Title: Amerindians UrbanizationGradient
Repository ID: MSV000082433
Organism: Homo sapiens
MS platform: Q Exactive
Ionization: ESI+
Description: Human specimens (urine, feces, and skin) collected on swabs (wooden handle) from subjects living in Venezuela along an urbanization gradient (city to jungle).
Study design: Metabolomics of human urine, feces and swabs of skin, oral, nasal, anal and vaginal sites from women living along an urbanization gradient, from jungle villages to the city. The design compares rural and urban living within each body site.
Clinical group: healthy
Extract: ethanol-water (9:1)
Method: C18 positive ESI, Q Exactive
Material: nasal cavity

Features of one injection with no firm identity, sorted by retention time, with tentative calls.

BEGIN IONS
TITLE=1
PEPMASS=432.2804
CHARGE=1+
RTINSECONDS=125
87.0442 6 C4H7O2+
89.0598 100 C4H9O2+ (piece *CCOCCO)
107.0703 2
133.0860 62
177.1123 16 C8H17O4+ (piece *CCOCCOCCOCCO)
221.1386 2
415.2541 12 C18H39O10+ loss of NH3
END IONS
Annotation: Likely Nonaethylene glycol, OCCOCCOCCOCCOCCOCCOCCOCCOCCO (C18H38O10, [M+NH4]+). Class: Organooxygen compounds.
Structure candidates for C18H38O10 [M+NH4]+, most likely first: Nonaethylene glycol, OCCOCCOCCOCCOCCOCCOCCOCCOCCO: 88%; something else: 12%

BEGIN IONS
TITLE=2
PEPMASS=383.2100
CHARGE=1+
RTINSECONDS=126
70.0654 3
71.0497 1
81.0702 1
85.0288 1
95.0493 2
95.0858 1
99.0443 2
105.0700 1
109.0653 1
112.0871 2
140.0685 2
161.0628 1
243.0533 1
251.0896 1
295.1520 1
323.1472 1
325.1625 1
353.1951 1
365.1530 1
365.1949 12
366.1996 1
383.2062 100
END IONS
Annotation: Low-mass fragments fit 109.0653 C7H9O+, 105.0700 C8H9+, 85.0288 C4H5O2+, 81.0702 C6H9+, 71.0497 C4H7O+, 70.0654 C4H8N+.

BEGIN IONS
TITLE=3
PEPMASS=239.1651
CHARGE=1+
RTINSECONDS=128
71.0496 30 C4H7O+
81.0702 19 C6H9+
85.0650 19 C5H9O+
93.0701 19 C7H9+
95.0494 28 C6H7O+
95.0856 22 C7H11+
97.0650 36 C6H9O+
99.0442 100 C5H7O2+
107.0857 31 C8H11+
109.0650 26 C7H9O+
111.0806 30 C7H11O+
123.0806 40
125.0963 21
135.0806 25 C9H11O+
141.0912 25 C8H13O2+ loss of C6H10O
163.1119 30 C11H15O+ loss of C3H8O2
165.0913 27 C10H13O2+ loss of C4H10O
177.0916 20 C11H13O2+ loss of C3H10O
181.1224 28 C11H17O2+ loss of C3H6O
205.1225 43 C13H17O2+ loss of CH6O
223.0607 32
223.1328 70 C13H19O3+ loss of CH4
END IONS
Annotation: Best ion formula, uncertain: C14H23O3+.

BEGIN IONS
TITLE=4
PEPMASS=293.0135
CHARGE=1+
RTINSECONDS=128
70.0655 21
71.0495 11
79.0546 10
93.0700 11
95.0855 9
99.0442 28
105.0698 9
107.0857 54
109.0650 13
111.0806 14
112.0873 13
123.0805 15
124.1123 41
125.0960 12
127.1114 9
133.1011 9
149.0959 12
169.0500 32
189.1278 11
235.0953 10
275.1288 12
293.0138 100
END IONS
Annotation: Composition C9H10N4NaO2S2+; not identified further. This ion alone may not settle the call.

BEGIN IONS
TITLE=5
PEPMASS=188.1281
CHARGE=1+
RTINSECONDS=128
55.0548 8 C4H7+
67.0547 7 C5H7+
79.0546 11 C6H7+
81.0701 13 C6H9+
83.0858 22 C6H11+
93.0700 11 C7H9+ loss of C2H9NO3
95.0857 9 C7H11+ loss of C2H7NO3
97.1013 30 C7H13+ loss of C2H5NO3
107.0857 37 C8H11+ loss of CH7NO3
111.0807 8 C7H11O+ loss of C2H7NO2
123.0806 22
124.0840 5
124.1122 15 C8H14N+ loss of CH2O2 + H2O
125.0962 48
135.0806 32 C9H11O+ loss of 2 H2O + NH3
141.0912 6 C8H13O2+ loss of CH5NO
142.1228 20 C8H16NO+ loss of CH2O2
152.1072 8 C9H14NO+ loss of 2 H2O
153.0913 28 C9H13O2+ loss of H2O + NH3
170.0603 21
170.1178 100 C9H16NO2+ loss of H2O
171.1024 7 C9H15O3+ loss of NH3
END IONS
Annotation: Tentatively 9-amino-9-oxononanoic acid, NC(=O)CCCCCCCC(=O)O (C9H17NO3, [M+H]+).
Structure candidates for C9H17NO3 [M+H]+, most likely first: 9-amino-9-oxononanoic acid, NC(=O)CCCCCCCC(=O)O: 51%; 8-amino-7-oxononanoic acid, CC(N)C(=O)CCCCCC(=O)O: 7%; 8-amino-2-methyl-8-oxooctanoic acid, CC(CCCCCC(N)=O)C(=O)O: 5%; something else: 37%

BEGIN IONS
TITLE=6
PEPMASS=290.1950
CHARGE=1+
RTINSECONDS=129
81.0702 49 C6H9+
93.0700 27 C7H9+
95.0856 24 C7H11+
99.0442 54 C5H7O2+
102.0915 53 C5H12NO+
109.1012 35 C8H13+
123.0806 27
123.1170 67 C9H15+
127.0755 42 C7H11O2+
143.0944 40
145.0497 31 C6H9O4+
153.0915 27 C9H13O2+
154.1228 100 C9H16NO+
169.0864 24
193.1386 39
195.1019 36 C11H15O3+ loss of C3H13NO2
202.1076 72 C9H16NO4+ loss of C5H12O
209.1541 63 C13H21O2+ loss of CH7NO3
227.1636 26 C13H23O3+ loss of CH5NO2
237.1131 45
246.1708 33 C12H24NO4+ loss of C2H4O
255.1226 44
END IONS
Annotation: Best ion formula, uncertain: C14H28NO5+. This scan alone may not settle the call.

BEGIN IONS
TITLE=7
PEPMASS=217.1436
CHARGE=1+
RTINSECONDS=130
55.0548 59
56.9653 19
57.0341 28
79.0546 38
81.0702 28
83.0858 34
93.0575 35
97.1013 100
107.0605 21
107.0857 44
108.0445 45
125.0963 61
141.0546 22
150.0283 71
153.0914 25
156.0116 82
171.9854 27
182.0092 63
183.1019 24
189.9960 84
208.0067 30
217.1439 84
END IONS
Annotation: Tentatively the lipid MG 8:1 (C11H20O4, [M+H]+).

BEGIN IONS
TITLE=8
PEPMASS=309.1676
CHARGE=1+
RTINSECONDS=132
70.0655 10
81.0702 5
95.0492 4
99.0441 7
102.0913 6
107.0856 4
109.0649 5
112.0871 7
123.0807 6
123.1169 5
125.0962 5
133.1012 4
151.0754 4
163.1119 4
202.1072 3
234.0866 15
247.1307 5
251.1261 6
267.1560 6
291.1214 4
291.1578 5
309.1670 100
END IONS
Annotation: Mass differences fit H2O to 291.1578, C2H2O to 267.1560. Low-mass fragments fit 123.1169 C9H15+, 107.0856 C8H11+, 81.0702 C6H9+, 70.0655 C4H8N+.
